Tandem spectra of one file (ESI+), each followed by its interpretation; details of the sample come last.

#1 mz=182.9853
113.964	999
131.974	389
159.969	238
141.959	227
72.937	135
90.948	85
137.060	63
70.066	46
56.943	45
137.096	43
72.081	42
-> Reads as inorganic or metal-containing ion. Elutes at 1.1 min.

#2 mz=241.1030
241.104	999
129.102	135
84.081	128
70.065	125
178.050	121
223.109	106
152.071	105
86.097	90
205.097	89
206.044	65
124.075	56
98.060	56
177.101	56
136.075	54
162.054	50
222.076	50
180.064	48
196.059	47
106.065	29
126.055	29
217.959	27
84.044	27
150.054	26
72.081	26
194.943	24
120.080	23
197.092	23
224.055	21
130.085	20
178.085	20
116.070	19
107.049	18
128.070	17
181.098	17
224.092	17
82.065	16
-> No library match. No confident formula. Elutes at 1.0 min.

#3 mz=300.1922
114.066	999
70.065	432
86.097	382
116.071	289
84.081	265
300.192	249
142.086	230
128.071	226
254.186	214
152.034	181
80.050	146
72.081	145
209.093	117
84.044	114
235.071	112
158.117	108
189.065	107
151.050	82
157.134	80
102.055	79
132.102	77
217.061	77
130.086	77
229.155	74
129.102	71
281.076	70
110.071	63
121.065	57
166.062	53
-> Likely formula C14H25N3O4 ([M+H]+, ion C14H26N3O4+). A better scan would help confirm this. Elutes at 1.1 min.
Peaks: 70.065 C4H8N+ | 72.081 C4H10N+ | 80.050 C5H6N+ | 84.044 C4H6NO+ | 84.081 C5H10N+ | 86.097 C5H12N+ | 102.055 C4H8NO2+ | 110.071 C5H8N3+ | 114.066 C4H8N3O+ | 121.065 C8H9O+ | 128.071 C6H10NO2+ | 129.102 C6H13N2O+ | 130.086 C6H12NO2+ | 132.102 C6H14NO2+ | 142.086 C7H12NO2+ | 151.050 C7H7N2O2+ | 152.034 C7H6NO3+ | 157.134 C8H17N2O+ | 158.117 C8H16NO2+ | 229.155 C11H21N2O3+ | 254.186 C13H24N3O2+ | 300.192 C14H26N3O4+ (precursor)
Chance of each structure for C14H25N3O4 [M+H]+: 0.11 Ala-Ile-Pro, CCC(C)C(NC(=O)C(C)N)C(=O)N1CCCC1C(=O)O | 0.89 not listed

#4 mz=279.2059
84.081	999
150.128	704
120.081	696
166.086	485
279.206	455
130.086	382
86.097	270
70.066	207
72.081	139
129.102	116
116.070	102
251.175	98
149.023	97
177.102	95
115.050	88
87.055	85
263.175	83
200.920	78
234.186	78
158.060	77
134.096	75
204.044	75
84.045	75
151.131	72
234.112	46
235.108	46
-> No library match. Formula candidates: C16H27N2O2+ 0.34. Fragments with one fitting formula: 150.128 C10H16N+, 134.096 C9H12N+, 120.081 C8H10N+, 116.070 C5H10NO2+, 87.055 C3H7N2O+, 86.097 C5H12N+, 84.081 C5H10N+, 84.045 C4H6NO+, 72.081 C4H10N+, 70.066 C4H8N+. Possible markers: 120.081 (phenylalanine immonium), 86.097 (leucine or isoleucine immonium), 84.081 (lysine or pipecolate immonium). Elutes at 1.0 min.

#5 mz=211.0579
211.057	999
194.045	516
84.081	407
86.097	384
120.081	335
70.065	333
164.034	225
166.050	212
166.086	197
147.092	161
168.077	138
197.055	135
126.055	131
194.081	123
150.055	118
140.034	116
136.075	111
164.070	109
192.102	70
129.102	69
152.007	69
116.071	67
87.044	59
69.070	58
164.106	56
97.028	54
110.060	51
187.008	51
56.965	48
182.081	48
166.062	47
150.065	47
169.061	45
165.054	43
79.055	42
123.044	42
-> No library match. No confident formula. Fragments with one fitting formula: 140.034 C6H6NO3+, 87.044 C4H7O2+, 79.055 C6H7+, 69.070 C5H9+. Elutes at 1.1 min.

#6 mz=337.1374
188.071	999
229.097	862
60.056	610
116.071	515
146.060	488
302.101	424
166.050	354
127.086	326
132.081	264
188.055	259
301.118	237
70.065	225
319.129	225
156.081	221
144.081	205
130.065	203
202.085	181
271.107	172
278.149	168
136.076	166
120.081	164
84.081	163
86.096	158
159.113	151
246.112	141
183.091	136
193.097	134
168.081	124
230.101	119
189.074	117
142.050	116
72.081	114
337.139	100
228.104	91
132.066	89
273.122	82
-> Likely formula C16H20N2O6 ([M+H]+, ion C16H21N2O6+). Likely class: Carboxylic acids and derivatives. A better scan would help confirm this. Elutes at 1.0 min.
Peaks: 70.065 C4H8N+ | 72.081 C4H10N+ | 84.081 C5H10N+ | 86.096 C5H12N+ | 116.071 C5H10NO2+ | 120.081 C8H10N+ | 127.086 C6H11N2O+ | 130.065 C9H8N+ | 132.066 C5H10NO3+ | 132.081 C9H10N+ | 136.076 C8H10NO+ | 142.050 C6H8NO3+ | 144.081 C10H10N+ | 146.060 C9H8NO+ | 156.081 C11H10N+ | 159.113 C7H15N2O2+ | 166.050 C8H8NO3+ | 168.081 C12H10N+ | 183.091 C12H11N2+ | 188.055 C7H10NO5+ | 188.071 C11H10NO2+ | 193.097 C10H13N2O2+ | 202.085 C12H12NO2+ | 229.097 C13H13N2O2+ | 246.112 C14H16NO3+ | 271.107 C15H15N2O3+ | 273.122 C15H17N2O3+ | 301.118 C16H17N2O4+ | 302.101 C16H16NO5+ | 319.129 C16H19N2O5+ | 337.139 C16H21N2O6+ (precursor)

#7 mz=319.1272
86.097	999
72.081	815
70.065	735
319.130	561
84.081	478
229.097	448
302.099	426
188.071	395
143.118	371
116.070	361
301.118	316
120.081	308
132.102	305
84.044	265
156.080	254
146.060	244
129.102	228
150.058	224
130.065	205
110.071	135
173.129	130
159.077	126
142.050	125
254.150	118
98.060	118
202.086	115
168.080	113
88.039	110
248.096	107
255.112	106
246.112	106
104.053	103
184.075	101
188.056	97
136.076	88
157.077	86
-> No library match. Formula candidates: C16H19N2O5+ 0.78; C17H17F2N2O2+ 0.10. Top candidate: [M+H]+ of C16H18N2O5. If C16H19N2O5+: peaks explained: 301.118 C16H17N2O4+, 255.112 C15H15N2O2+, 246.112 C14H16NO3+, 229.097 C13H13N2O2+, 202.086 C12H12NO2+, 188.071 C11H10NO2+, 188.056 C7H10NO5+, 184.075 C12H10NO+, 168.080 C12H10N+, 159.077 C6H11N2O3+, 157.077 C10H9N2+, 156.080 C11H10N+, 146.060 C9H8NO+, 142.050 C6H8NO3+, 136.076 C8H10NO+, 132.102 C6H14NO2+, 130.065 C9H8N+, 129.102 C6H13N2O+, 120.081 C8H10N+, 116.070 C5H10NO2+, 98.060 C5H8NO+, 88.039 C3H6NO2+, 86.097 C5H12N+, 84.081 C5H10N+, 84.044 C4H6NO+, 72.081 C4H10N+, 70.065 C4H8N+. Losses from the precursor: NH3 to 302.099, H2O to 301.118, CH2O2 + H2O to 255.112. Elutes at 1.1 min.

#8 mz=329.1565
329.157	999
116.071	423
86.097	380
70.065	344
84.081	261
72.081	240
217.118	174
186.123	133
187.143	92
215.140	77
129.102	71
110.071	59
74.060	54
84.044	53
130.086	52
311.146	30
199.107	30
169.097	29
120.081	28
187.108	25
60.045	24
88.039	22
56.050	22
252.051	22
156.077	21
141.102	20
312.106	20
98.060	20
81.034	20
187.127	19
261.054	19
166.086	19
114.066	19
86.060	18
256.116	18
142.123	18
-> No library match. No confident formula. Fragments with one fitting formula: 120.081 C8H10N+, 116.071 C5H10NO2+, 88.039 C3H6NO2+, 86.097 C5H12N+, 84.081 C5H10N+, 84.044 C4H6NO+, 74.060 C3H8NO+, 72.081 C4H10N+, 70.065 C4H8N+, 60.045 C2H6NO+, 56.050 C3H6N+. Possible markers: 86.097 (leucine or isoleucine immonium), 84.081 (lysine or pipecolate immonium), 70.065 (proline immonium). Elutes at 1.0 min.

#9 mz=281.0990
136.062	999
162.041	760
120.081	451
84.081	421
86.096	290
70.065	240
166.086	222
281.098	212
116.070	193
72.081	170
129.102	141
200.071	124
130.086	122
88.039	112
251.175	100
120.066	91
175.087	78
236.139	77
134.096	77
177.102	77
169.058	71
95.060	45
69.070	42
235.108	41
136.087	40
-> Likely 3-hydroxy-2-(7H-purin-6-ylcarbamoylamino)butanoic acid, CC(O)C(NC(=O)Nc1ncnc2nc[nH]c12)C(=O)O (C10H12N6O4, [M+H]+). Likely class: Carboxylic acids and derivatives. Elutes at 1.0 min.
Peaks: 69.070 C5H9+ | 70.065 C4H8N+ | 72.081 C4H10N+ | 84.081 C5H10N+ | 88.039 C3H6NO2+ | 95.060 C5H7N2+ | 116.070 C5H10NO2+ | 120.066 C4H10NO3+ (piece *NC(C(=O)O)C(C)O) | 136.062 C5H6N5+ protonated adenine | 136.087 C7H10N3+ | 162.041 C6H4N5O+ (piece *C(=O)Nc1ncnc2nc[nH]c12) | 281.098 C10H13N6O4+ (precursor)
Chance of each structure for C10H12N6O4 [M+H]+: 0.73 3-hydroxy-2-(7H-purin-6-ylcarbamoylamino)butanoic acid, CC(O)C(NC(=O)Nc1ncnc2nc[nH]c12)C(=O)O | 0.27 not listed

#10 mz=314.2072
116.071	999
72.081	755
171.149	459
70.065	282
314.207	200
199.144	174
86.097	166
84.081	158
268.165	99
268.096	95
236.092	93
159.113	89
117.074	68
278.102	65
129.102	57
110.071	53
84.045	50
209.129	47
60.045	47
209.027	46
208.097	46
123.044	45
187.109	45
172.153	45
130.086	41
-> Tentatively Val-Val-Pro, CC(C)C(N)C(=O)NC(C(=O)N1CCCC1C(=O)O)C(C)C or a related isomer (C15H27N3O4, [M+H]+). Likely class: Carboxylic acids and derivatives. Elutes at 1.1 min.
Peaks: 60.045 C2H6NO+ | 70.065 C4H8N+ | 72.081 C4H10N+ | 84.045 C4H6NO+ | 84.081 C5H10N+ | 86.097 C5H12N+ | 110.071 C5H8N3+ | 116.071 C5H10NO2+ | 123.044 C7H7O2+ | 129.102 C6H13N2O+ | 130.086 C6H12NO2+ | 159.113 C7H15N2O2+ | 171.149 C9H19N2O+ | 199.144 C10H19N2O2+ | 209.129 C11H17N2O2+ | 268.165 C13H22N3O3+ | 314.207 C15H28N3O4+ (precursor)
Chance of each structure for C15H27N3O4 [M+H]+: 0.58 Val-Val-Pro, CC(C)C(N)C(=O)NC(C(=O)N1CCCC1C(=O)O)C(C)C | 0.42 not listed

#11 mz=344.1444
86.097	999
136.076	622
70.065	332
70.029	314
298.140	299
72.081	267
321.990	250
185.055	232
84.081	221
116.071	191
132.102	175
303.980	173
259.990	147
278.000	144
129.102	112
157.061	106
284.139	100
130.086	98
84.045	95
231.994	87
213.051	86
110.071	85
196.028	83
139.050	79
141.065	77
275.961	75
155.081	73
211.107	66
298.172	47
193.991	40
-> Best ion formula, uncertain: C14H22N3O7+. A better scan would help confirm this. Elutes at 1.1 min.
Peaks: 70.029 C3H4NO+ | 70.065 C4H8N+ | 72.081 C4H10N+ | 84.045 C4H6NO+ | 84.081 C5H10N+ | 86.097 C5H12N+ | 110.071 C5H8N3+ | 116.071 C5H10NO2+ | 129.102 C6H13N2O+ | 130.086 C6H12NO2+ | 132.102 C6H14NO2+ | 136.076 C8H10NO+ | 139.050 C6H7N2O2+ | 141.065 C6H9N2O2+ | 155.081 C7H11N2O2+ | 157.061 C6H9N2O3+ | 185.055 C7H9N2O4+ | 211.107 C10H15N2O3+ | 213.051 C8H9N2O5+ | 298.140 C13H20N3O5+

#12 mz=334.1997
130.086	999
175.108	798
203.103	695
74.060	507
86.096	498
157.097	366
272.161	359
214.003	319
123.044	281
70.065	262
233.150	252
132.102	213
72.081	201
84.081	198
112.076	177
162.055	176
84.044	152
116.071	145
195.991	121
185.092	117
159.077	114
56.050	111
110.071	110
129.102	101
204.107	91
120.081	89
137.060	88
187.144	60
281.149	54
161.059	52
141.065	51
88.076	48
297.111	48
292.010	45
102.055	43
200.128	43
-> Tentatively Thr-Thr-Leu, CC(C)CC(NC(=O)C(NC(=O)C(N)C(C)O)C(C)O)C(=O)O or a related isomer (C14H27N3O6, [M+H]+). Likely class: Polypeptides. Elutes at 1.1 min.
Peaks: 56.050 C3H6N+ | 70.065 C4H8N+ | 72.081 C4H10N+ | 74.060 C3H8NO+ | 84.044 C4H6NO+ | 84.081 C5H10N+ | 86.096 C5H12N+ | 88.076 C4H10NO+ | 102.055 C4H8NO2+ | 110.071 C5H8N3+ | 112.076 C6H10NO+ | 116.071 C5H10NO2+ | 120.081 C8H10N+ | 123.044 C7H7O2+ | 129.102 C6H13N2O+ | 130.086 C6H12NO2+ | 132.102 C6H14NO2+ | 137.060 C8H9O2+ | 141.065 C6H9N2O2+ | 157.097 C7H13N2O2+ | 159.077 C6H11N2O3+ | 161.059 C10H9O2+ | 162.055 C9H8NO2+ | 175.108 C7H15N2O3+ | 185.092 C8H13N2O3+ | 187.144 C9H19N2O2+ | 200.128 C10H18NO3+ | 203.103 C8H15N2O4+ | 233.150 C10H21N2O4+ | 272.161 C12H22N3O4+ | 281.149 C14H21N2O4+
Chance of each structure for C14H27N3O6 [M+H]+: 0.15 Thr-Thr-Leu, CC(C)CC(NC(=O)C(NC(=O)C(N)C(C)O)C(C)O)C(=O)O | 0.11 Thr-Thr-Ile, CCC(C)C(NC(=O)C(NC(=O)C(N)C(C)O)C(C)O)C(=O)O | 0.74 not listed

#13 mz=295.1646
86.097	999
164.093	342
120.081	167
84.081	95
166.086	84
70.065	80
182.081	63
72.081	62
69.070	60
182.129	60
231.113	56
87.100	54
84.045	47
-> [M+H]+ of C15H22N2O4; probably H-Leu-Tyr-OH, CC(C)CC(N)C(=O)NC(Cc1ccc(O)cc1)C(=O)O or a near isomer. Likely class: Carboxylic acids and derivatives. Elutes at 1.0 min.
Peaks: 69.070 C5H9+ | 70.065 C4H8N+ | 72.081 C4H10N+ | 84.045 C4H6NO+ | 84.081 C5H10N+ | 86.097 C5H12N+ | 120.081 C8H10N+ | 166.086 C9H12NO2+ | 182.081 C9H12NO3+ | 231.113 C13H15N2O2+
Chance of each structure for C15H22N2O4 [M+H]+: 0.27 Ile-Tyr, CCC(C)C(N)C(=O)NC(Cc1ccc(O)cc1)C(=O)O | 0.11 H-Leu-Tyr-OH, CC(C)CC(N)C(=O)NC(Cc1ccc(O)cc1)C(=O)O | 0.62 not listed

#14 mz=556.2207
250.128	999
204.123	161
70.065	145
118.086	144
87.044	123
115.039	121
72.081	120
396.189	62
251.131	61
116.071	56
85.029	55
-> Best ion formula, uncertain: C28H31N5NaO6+. Another ion of the same compound would help confirm this. Elutes at 1.1 min.
Peaks: 70.065 C4H8N+ | 72.081 C4H10N+ | 85.029 C4H5O2+ | 87.044 C4H7O2+ | 115.039 C5H7O3+ | 116.071 C5H10NO2+ | 118.086 C5H12NO2+

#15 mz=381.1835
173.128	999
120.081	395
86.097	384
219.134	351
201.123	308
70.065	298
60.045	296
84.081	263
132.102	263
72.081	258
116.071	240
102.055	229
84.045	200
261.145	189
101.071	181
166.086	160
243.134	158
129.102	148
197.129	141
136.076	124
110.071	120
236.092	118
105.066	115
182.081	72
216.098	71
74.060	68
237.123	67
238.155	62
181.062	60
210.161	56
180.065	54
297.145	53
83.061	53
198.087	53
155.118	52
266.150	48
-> Likely formula C15H28N2O9 ([M+H]+, ion C15H29N2O9+). Likely class: Carboxylic acids and derivatives. A better scan would help confirm this. Elutes at 1.1 min.
Peaks: 60.045 C2H6NO+ | 70.065 C4H8N+ | 72.081 C4H10N+ | 74.060 C3H8NO+ | 83.061 C4H7N2+ | 84.045 C4H6NO+ | 84.081 C5H10N+ | 86.097 C5H12N+ | 101.071 C4H9N2O+ | 102.055 C4H8NO2+ | 105.066 C3H9N2O2+ | 116.071 C5H10NO2+ | 120.081 C8H10N+ | 129.102 C6H13N2O+ | 132.102 C6H14NO2+ | 136.076 C8H10NO+ | 155.118 C8H15N2O+ | 166.086 C9H12NO2+ | 173.128 C8H17N2O2+ | 180.065 C9H10NO3+ | 181.062 C8H9N2O3+ | 182.081 C9H12NO3+ | 197.129 C10H17N2O2+ | 201.123 C9H17N2O3+ | 219.134 C9H19N2O4+ | 236.092 C12H14NO4+ | 237.123 C12H17N2O3+ | 243.134 C11H19N2O4+ | 261.145 C11H21N2O5+ | 297.145 C14H21N2O5+

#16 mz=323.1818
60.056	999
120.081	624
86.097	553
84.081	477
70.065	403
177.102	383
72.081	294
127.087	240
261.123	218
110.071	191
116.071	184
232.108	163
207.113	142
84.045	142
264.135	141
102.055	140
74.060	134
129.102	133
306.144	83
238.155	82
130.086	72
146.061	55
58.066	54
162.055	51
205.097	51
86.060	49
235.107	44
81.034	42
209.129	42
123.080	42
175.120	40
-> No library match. No confident formula. Fragments with one fitting formula: 120.081 C8H10N+, 116.071 C5H10NO2+, 102.055 C4H8NO2+, 86.097 C5H12N+, 84.081 C5H10N+, 84.045 C4H6NO+, 74.060 C3H8NO+, 72.081 C4H10N+, 70.065 C4H8N+, 58.066 C3H8N+. Possible markers: 120.081 (phenylalanine immonium), 86.097 (leucine or isoleucine immonium), 84.081 (lysine or pipecolate immonium). Elutes at 1.0 min.

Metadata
Species: Mus musculus
Instrument: Q Exactive
Preparation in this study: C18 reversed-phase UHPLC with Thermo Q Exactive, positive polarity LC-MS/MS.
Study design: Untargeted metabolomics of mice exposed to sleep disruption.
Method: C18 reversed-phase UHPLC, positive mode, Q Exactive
Strain: C57BL/6N
Treatment: sleep disruption (group not specified)
Project: ONR MouseStudy
Repository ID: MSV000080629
